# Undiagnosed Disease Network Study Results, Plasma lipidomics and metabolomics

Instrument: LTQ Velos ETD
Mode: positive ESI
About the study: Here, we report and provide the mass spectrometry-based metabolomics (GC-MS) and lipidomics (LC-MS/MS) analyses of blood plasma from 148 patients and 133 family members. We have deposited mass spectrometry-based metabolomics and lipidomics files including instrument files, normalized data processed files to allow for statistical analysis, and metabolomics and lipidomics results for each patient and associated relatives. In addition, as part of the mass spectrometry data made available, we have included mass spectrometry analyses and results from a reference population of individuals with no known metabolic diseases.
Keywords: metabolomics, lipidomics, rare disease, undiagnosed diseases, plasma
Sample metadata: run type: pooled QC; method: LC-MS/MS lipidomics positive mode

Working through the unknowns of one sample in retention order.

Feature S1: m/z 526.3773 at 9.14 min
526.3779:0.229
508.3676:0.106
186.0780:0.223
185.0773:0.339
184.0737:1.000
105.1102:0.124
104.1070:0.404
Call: Composition C26H55NO7P+; not identified further. Likely class: Glycerophospholipids. The selected precursor is its M+2 isotope peak.

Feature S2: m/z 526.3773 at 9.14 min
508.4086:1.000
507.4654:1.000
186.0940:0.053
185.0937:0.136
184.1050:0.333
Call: Best ion formula, uncertain: C26H55NO7P+. The selected precursor is its M+2 isotope peak.

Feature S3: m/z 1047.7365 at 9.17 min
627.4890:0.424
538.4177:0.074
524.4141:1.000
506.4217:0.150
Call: Composition C52H109N2O14P2+; not identified further. This scan alone may not settle the call. Much of the strong signal is not assigned to this ion.
